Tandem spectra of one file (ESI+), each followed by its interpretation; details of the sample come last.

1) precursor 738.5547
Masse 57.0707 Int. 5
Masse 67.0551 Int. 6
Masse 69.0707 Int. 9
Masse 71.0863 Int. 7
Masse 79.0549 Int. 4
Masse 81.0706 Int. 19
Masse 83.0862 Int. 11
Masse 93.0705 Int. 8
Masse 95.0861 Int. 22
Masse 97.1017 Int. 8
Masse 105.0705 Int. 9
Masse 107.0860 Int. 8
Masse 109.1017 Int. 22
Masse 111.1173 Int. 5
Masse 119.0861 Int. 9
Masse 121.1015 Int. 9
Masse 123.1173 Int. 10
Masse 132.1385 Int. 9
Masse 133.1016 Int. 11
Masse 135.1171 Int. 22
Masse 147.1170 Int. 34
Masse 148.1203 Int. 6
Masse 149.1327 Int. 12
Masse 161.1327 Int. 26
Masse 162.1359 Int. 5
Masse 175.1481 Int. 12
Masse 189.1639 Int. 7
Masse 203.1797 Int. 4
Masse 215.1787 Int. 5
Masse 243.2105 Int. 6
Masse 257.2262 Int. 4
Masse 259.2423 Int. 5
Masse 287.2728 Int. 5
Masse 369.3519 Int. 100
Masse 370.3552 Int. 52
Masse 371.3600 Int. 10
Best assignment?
Fragments with one fitting formula: 161.1327 C12H17+, 149.1327 C11H17+, 147.1170 C11H15+, 135.1171 C10H15+, 133.1016 C10H13+, 132.1385 C7H18NO+, 123.1173 C9H15+, 121.1015 C9H13+, 119.0861 C9H11+, 111.1173 C8H15+, 109.1017 C8H13+, 107.0860 C8H11+, 105.0705 C8H9+, 97.1017 C7H13+, 95.0861 C7H11+, 93.0705 C7H9+, 83.0862 C6H11+, 81.0706 C6H9+, 71.0863 C5H11+, 69.0707 C5H9+, 67.0551 C5H7+, 57.0707 C4H9+. Retention time: 16.5 min.

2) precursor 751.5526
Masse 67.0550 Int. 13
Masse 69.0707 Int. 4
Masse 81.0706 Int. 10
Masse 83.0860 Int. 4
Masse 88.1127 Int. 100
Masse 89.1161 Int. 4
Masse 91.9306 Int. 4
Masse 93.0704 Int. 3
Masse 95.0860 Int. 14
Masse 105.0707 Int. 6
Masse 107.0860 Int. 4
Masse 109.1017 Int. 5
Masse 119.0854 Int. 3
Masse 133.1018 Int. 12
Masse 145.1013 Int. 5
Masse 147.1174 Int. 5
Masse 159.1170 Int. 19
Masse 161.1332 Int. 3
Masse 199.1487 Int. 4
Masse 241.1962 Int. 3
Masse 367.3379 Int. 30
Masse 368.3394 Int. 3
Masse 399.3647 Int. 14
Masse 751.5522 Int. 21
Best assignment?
Fragments with one fitting formula: 159.1170 C12H15+, 145.1013 C11H13+, 133.1018 C10H13+, 105.0707 C8H9+, 95.0860 C7H11+, 88.1127 C5H14N+, 81.0706 C6H9+, 67.0550 C5H7+. Retention time: 16.5 min.

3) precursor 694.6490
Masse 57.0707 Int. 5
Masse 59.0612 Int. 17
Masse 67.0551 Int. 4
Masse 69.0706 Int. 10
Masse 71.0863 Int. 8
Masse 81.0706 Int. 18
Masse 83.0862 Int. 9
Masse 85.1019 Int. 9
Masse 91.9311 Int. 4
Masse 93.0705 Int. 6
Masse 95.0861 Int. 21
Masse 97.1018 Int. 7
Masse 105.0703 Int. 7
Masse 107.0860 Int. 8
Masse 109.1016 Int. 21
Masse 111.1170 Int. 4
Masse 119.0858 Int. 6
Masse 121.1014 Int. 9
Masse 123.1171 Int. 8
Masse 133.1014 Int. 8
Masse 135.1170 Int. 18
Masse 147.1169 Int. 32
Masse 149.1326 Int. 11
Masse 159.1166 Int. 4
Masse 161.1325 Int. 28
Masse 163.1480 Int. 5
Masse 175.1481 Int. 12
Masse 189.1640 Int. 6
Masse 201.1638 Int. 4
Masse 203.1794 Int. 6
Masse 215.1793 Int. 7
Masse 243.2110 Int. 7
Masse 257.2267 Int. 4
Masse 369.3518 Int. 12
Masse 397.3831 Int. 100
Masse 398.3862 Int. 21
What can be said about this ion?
[M+NH4]+ of C47H80O2; a weak lead is CCCCCCC=CC=CCCCCCCCC(=O)OC1CCC2(C)C(=CCC3C2CCC2(C)C(C(C)CCC(CC)C(C)C)CCC32)C1 or something close to it. Class: Steroids and steroid derivatives. Retention time: 17.2 min.
Ranked candidates for C47H80O2 [M+NH4]+: CCCCCCC=CC=CCCCCCCCC(=O)OC1CCC2(C)C(=CCC3C2CCC2(C)C(C(C)CCC(CC)C(C)C)CCC32)C1 (0.39); CCCCCC1CC1CC1CC1CCCCCCCC(=O)OC1CCC2(C)C(=CCC3C2CCC2(C)C(C(C)CCCC(C)C)CCC32)C1 (0.05); none of these (0.56)
Peak assignments: 397.3831 C29H49+; 369.3518 C27H45+; 257.2267 C19H29+; 243.2110 C18H27+; 215.1793 C16H23+; 203.1794 C15H23+; 201.1638 C15H21+; 189.1640 C14H21+; 175.1481 C13H19+; 163.1480 C12H19+; 161.1325 C12H17+; 159.1166 C12H15+; 149.1326 C11H17+; 147.1169 C11H15+; 135.1170 C10H15+; 133.1014 C10H13+; 123.1171 C9H15+; 121.1014 C9H13+; 119.0858 C9H11+; 111.1170 C8H15+; 109.1016 C8H13+; 107.0860 C8H11+; 105.0703 C8H9+; 97.1018 C7H13+; 95.0861 C7H11+; 93.0705 C7H9+; 85.1019 C6H13+; 83.0862 C6H11+; 81.0706 C6H9+; 71.0863 C5H11+; 69.0706 C5H9+; 67.0551 C5H7+; 57.0707 C4H9+

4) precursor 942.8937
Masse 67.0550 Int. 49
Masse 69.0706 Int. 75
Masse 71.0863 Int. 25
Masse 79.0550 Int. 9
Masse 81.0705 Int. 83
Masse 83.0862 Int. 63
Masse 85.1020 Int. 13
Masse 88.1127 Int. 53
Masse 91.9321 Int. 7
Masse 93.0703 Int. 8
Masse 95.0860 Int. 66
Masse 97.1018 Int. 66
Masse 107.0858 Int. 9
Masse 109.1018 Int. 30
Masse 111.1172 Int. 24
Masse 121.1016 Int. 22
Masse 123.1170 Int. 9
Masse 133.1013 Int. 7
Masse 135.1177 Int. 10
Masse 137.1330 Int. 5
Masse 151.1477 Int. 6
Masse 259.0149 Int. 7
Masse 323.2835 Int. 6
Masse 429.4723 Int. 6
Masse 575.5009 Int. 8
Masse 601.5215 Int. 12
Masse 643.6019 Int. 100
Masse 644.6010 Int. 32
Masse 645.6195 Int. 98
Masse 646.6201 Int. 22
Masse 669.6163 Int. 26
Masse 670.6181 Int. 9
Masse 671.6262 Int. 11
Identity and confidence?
Fragments with one fitting formula: 137.1330 C10H17+, 135.1177 C10H15+, 133.1013 C10H13+, 123.1170 C9H15+, 121.1016 C9H13+, 111.1172 C8H15+, 109.1018 C8H13+, 107.0858 C8H11+, 97.1018 C7H13+, 95.0860 C7H11+, 93.0703 C7H9+, 88.1127 C5H14N+, 85.1020 C6H13+, 83.0862 C6H11+, 81.0705 C6H9+, 79.0550 C6H7+, 71.0863 C5H11+, 69.0706 C5H9+, 67.0550 C5H7+. Retention time: 17.5 min.

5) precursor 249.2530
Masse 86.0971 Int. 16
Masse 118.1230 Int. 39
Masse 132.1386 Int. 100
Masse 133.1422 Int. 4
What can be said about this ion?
Fragments with one fitting formula: 132.1386 C7H18NO+, 118.1230 C6H16NO+. Retention time: 17.6 min.

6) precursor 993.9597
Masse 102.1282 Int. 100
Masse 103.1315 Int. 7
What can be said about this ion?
Tentative composition C63H126NO6+. What was isolated is the M+1 isotope of that ion. Retention time: 17.6 min.

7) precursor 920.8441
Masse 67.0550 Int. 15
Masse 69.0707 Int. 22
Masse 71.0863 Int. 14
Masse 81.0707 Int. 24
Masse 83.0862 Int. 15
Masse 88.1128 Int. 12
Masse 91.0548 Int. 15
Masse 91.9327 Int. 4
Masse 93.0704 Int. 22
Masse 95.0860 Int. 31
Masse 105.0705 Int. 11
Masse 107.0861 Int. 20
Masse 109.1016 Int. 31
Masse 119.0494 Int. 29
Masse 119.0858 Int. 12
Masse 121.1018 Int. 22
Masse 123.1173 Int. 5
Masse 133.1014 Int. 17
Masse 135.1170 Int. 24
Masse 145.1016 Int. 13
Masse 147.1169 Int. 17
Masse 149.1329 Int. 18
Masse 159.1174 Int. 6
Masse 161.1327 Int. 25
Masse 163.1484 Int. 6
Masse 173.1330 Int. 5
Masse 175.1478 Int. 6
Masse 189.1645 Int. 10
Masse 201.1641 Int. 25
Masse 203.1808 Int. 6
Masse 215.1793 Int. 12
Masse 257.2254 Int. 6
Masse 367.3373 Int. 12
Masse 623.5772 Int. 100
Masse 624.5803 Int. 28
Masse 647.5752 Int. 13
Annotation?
Tentative composition C61H110NO4+. Retention time: 17.6 min.
Peak assignments: 647.5752 C45H75O2+; 623.5772 C43H75O2+; 367.3373 C27H43+; 215.1793 C16H23+; 203.1808 C15H23+; 201.1641 C15H21+; 189.1645 C14H21+; 175.1478 C13H19+; 173.1330 C13H17+; 163.1484 C12H19+; 161.1327 C12H17+; 159.1174 C12H15+; 149.1329 C11H17+; 147.1169 C11H15+; 145.1016 C11H13+; 135.1170 C10H15+; 133.1014 C10H13+; 123.1173 C9H15+; 121.1018 C9H13+; 119.0858 C9H11+; 119.0494 C8H7O+; 109.1016 C8H13+; 107.0861 C8H11+; 105.0705 C8H9+; 95.0860 C7H11+; 93.0704 C7H9+; 91.0548 C7H7+; 83.0862 C6H11+; 81.0707 C6H9+; 71.0863 C5H11+; 69.0707 C5H9+; 67.0550 C5H7+

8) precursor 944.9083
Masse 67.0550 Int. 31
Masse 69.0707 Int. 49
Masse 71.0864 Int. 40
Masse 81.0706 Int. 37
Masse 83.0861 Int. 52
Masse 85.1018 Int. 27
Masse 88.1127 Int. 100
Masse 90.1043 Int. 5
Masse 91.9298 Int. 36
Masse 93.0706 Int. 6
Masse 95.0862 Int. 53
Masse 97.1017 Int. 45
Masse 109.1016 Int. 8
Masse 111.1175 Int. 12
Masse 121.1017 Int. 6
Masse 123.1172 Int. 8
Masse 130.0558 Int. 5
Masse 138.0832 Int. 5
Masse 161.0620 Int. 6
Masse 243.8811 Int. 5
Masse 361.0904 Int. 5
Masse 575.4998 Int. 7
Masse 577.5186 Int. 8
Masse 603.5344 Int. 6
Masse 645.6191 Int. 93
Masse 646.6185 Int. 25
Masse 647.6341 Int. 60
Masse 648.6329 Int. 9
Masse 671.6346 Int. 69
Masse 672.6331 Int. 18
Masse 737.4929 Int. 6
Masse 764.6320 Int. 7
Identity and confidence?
Fragments with one fitting formula: 123.1172 C9H15+, 121.1017 C9H13+, 111.1175 C8H15+, 109.1016 C8H13+, 97.1017 C7H13+, 95.0862 C7H11+, 93.0706 C7H9+, 88.1127 C5H14N+, 85.1018 C6H13+, 83.0861 C6H11+, 81.0706 C6H9+, 71.0864 C5H11+, 69.0707 C5H9+, 67.0550 C5H7+. Retention time: 17.7 min.

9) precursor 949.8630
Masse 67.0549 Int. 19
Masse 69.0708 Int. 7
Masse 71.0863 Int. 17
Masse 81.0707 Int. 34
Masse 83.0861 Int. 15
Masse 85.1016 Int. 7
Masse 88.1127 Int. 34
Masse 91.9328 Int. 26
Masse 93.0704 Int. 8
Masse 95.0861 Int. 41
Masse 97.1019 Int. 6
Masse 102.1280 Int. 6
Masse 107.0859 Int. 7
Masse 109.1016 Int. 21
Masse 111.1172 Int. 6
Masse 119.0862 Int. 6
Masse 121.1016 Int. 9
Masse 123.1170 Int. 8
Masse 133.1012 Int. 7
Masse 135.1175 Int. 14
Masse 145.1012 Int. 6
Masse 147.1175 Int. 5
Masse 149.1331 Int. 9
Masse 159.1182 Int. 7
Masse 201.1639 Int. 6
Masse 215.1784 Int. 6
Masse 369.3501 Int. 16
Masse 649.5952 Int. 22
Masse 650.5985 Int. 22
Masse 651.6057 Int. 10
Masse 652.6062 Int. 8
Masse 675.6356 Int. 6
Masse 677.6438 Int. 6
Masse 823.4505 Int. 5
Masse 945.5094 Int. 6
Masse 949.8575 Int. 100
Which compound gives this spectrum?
Tentative composition C61H114NaO5+. Retention time: 17.8 min.
Peak assignments: 949.8575 precursor; 675.6356 C44H83O4+; 650.5985 C43H79NaO2+•; 649.5952 C43H78NaO2+; 201.1639 C15H21+; 159.1182 C12H15+; 149.1331 C11H17+; 147.1175 C11H15+; 145.1012 C11H13+; 135.1175 C10H15+; 133.1012 C10H13+; 123.1170 C9H15+; 121.1016 C9H13+; 119.0862 C9H11+; 111.1172 C8H15+; 109.1016 C8H13+; 107.0859 C8H11+; 97.1019 C7H13+; 95.0861 C7H11+; 93.0704 C7H9+; 85.1016 C6H13+; 83.0861 C6H11+; 81.0707 C6H9+; 71.0863 C5H11+; 69.0708 C5H9+; 67.0549 C5H7+

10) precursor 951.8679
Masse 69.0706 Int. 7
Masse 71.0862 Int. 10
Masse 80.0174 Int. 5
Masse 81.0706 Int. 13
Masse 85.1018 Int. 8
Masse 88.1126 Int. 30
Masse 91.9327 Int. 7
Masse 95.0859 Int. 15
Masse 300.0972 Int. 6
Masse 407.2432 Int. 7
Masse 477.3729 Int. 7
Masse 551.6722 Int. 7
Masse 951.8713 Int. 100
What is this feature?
Fragments with one fitting formula: 95.0859 C7H11+, 88.1126 C5H14N+, 85.1018 C6H13+, 81.0706 C6H9+, 71.0862 C5H11+, 69.0706 C5H9+. Retention time: 18.0 min.

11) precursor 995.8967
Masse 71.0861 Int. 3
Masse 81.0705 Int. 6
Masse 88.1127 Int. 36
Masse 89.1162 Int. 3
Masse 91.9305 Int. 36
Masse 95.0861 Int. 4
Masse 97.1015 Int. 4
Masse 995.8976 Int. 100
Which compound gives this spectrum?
Tentatively the lipid HexCer 54:2;O2 (C60H115NO8, [M+NH4]+). Retention time: 18.1 min.
Peak assignments: 995.8976 precursor; 97.1015 C7H13+; 95.0861 C7H11+; 88.1127 C5H14N+; 81.0705 C6H9+; 71.0861 C5H11+

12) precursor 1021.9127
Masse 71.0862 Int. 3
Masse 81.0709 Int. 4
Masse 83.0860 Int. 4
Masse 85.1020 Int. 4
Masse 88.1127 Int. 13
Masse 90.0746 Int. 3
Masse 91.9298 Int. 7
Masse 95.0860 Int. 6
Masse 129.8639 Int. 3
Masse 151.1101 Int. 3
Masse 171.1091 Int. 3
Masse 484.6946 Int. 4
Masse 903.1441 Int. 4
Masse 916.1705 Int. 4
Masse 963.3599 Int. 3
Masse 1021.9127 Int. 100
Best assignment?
Ion formula C65H122NaO6+; adduct and structure open. Another ion of the same compound would help confirm this. Retention time: 18.1 min.

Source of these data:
Source: Homo sapiens
Instrument: Q-Exactive
Preparation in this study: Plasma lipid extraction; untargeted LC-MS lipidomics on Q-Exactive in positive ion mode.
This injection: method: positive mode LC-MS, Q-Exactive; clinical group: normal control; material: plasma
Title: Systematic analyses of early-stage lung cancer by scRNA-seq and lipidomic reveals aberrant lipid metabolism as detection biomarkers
